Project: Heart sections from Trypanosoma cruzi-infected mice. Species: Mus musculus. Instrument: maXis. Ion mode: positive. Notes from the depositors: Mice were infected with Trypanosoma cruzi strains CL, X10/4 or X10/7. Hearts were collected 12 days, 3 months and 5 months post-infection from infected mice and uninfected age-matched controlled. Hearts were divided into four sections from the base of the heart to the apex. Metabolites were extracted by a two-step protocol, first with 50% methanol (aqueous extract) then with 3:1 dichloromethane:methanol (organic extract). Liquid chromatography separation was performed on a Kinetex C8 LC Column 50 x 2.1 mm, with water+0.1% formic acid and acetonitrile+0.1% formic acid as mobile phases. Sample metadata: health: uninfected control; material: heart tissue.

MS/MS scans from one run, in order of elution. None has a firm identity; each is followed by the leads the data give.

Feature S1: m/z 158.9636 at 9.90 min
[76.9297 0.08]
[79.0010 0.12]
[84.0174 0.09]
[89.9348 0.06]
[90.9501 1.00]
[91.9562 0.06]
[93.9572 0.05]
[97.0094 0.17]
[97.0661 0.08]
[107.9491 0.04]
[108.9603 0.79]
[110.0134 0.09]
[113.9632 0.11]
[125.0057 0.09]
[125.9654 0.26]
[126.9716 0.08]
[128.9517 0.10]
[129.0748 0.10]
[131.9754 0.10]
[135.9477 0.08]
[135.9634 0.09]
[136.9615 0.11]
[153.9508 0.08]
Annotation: Likely inorganic or metal-containing ion.

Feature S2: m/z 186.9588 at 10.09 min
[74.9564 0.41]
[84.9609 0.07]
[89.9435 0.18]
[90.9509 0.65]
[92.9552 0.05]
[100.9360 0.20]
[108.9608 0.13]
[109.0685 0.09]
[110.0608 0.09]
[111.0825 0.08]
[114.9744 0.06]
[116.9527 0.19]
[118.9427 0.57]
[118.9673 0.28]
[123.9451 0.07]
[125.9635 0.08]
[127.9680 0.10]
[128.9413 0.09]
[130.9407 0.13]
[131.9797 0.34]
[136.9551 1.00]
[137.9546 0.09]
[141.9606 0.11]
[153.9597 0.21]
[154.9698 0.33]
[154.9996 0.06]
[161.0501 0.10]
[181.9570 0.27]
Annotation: Likely inorganic or metal-containing ion. This scan alone may not settle the call.

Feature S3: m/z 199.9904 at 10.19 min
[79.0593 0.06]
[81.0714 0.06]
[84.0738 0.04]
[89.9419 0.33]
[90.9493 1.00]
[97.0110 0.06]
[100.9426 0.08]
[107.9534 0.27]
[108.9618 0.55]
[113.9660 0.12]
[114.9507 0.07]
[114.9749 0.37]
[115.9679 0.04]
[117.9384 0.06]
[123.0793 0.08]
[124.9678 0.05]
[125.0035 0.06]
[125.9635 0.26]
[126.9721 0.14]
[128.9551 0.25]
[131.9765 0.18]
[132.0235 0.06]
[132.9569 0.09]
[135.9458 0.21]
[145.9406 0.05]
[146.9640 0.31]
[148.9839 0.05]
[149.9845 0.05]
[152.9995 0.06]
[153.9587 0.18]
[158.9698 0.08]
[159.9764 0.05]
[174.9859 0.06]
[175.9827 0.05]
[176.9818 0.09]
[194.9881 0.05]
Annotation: Likely inorganic or metal-containing ion.

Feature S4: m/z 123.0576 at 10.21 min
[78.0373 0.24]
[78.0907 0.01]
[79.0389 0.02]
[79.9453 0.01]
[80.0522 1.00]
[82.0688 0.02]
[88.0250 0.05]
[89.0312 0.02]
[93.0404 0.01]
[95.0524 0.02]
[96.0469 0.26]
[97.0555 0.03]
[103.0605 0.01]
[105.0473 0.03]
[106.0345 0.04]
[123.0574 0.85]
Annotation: Neutral losses: HCN to 96.0469, HNCO to 80.0522, CH3NO to 78.0373.

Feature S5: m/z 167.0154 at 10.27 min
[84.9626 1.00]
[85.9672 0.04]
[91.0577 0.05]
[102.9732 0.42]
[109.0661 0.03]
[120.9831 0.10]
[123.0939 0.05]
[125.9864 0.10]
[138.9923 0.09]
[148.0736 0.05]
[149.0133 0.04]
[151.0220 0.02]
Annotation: Likely inorganic or metal-containing ion.
